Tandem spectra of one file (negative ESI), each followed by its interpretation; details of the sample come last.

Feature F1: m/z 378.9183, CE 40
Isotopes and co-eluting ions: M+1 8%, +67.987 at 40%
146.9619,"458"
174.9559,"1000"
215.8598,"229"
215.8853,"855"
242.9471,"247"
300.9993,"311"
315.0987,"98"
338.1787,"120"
Likely inorganic or metal-containing ion. Estimated probability 0.65. RT 276 s.

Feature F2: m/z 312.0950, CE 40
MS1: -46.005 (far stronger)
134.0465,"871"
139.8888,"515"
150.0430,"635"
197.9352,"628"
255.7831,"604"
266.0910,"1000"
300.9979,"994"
Best ion formula, uncertain: C11H14N5O6-. Some main peaks are unassigned, so the spectrum may be mixed. RT 276 s.

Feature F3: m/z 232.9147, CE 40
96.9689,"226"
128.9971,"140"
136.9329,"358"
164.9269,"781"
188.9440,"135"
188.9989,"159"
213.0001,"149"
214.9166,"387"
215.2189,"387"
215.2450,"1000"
Likely inorganic or metal-containing ion. Estimated probability 0.80. The spectrum may be mixed. RT 276 s.

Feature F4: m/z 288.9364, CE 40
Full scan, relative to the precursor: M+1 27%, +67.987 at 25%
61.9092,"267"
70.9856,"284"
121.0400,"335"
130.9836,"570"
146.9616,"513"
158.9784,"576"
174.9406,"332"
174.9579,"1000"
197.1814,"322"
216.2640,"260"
Likely inorganic or metal-containing ion. Estimated probability 0.65. RT 276 s.

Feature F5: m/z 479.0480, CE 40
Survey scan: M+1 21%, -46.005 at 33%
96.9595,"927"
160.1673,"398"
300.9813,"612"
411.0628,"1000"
Best ion formula, uncertain: C15H20NaO14S-. This ion alone may not settle the call. RT 277 s.

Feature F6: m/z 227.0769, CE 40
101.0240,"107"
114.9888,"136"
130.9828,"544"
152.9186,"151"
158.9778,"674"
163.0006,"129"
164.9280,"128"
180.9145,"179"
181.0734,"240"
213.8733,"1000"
Best ion formula, uncertain: C7H15O8-. This spectrum alone may not be enough to confirm it. Some main peaks are unassigned, so the spectrum may be mixed. The spectrum may be mixed. RT 277 s.

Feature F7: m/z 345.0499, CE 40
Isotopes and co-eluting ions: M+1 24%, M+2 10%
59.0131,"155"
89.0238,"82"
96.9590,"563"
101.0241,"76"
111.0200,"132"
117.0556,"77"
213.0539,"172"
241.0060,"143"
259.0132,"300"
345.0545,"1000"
Formula: undetermined. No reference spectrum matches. RT 277 s.

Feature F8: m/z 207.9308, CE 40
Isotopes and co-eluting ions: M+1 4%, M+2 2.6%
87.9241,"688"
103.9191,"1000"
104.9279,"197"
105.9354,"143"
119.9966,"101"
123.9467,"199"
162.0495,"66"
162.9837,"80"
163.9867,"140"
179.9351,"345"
Likely inorganic or metal-containing ion. Estimated probability 0.80. RT 277 s.

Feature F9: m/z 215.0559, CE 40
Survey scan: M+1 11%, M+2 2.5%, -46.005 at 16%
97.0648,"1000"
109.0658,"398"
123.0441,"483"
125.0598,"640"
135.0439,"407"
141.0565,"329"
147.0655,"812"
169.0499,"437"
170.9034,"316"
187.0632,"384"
Precursor loses CH2O2 to 169.0499. Candidate ion formulas, none certain: C9H11O6- 0.93. Under C9H11O6-: peaks explained: 169.0499 C8H9O4-, 135.0439 C8H7O2-, 125.0598 C7H9O2-, 123.0441 C7H7O2-, 109.0658 C7H9O-, 97.0648 C6H9O-. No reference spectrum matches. RT 277 s.

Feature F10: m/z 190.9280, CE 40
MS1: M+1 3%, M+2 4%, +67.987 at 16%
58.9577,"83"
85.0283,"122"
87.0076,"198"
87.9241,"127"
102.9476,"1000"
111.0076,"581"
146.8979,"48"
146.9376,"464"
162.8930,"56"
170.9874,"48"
Likely inorganic or metal-containing ion. Estimated probability 0.80. RT 278 s.

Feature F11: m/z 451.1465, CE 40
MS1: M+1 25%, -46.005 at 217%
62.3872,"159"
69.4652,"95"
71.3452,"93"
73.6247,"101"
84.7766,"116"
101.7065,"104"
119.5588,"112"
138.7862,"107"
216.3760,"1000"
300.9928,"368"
Best ion formula, uncertain: C18H27O13-. This ion alone may not settle the call. Some main peaks are unassigned, so the spectrum may be mixed. RT 278 s.

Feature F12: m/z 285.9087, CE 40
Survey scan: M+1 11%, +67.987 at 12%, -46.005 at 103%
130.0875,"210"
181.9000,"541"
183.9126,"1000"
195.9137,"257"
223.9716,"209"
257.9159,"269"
Likely inorganic or metal-containing ion. Estimated probability 0.80. RT 278 s.

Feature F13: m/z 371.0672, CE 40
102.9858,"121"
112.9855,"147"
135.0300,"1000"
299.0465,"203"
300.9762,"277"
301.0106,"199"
Candidate ion formulas, none certain: C13H15N4O7S- 0.14. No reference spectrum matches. RT 278 s.

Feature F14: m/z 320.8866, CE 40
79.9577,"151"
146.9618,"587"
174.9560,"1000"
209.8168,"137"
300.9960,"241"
Likely inorganic or metal-containing ion. Estimated probability 0.65. The spectrum may be mixed. RT 278 s.

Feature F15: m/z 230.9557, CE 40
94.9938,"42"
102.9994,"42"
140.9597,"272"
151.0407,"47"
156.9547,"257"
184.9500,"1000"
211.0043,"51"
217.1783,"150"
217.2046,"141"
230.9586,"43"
Likely inorganic or metal-containing ion. Estimated probability 0.80. The spectrum may be mixed. RT 278 s.

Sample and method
Organism or sample type: Triticum aestivum
Instrument: Thermo Q Exactive HF-X Orbitrap
Sample: method: negative polarity, C18; material: grain; extract: 80% methanol; strain: Zhoumai 22; chromatography: Reversed phase; Thermo Hypersil GOLD C18 (100 x 2.1mm, 1.9um); cultivar: ZM22
Study: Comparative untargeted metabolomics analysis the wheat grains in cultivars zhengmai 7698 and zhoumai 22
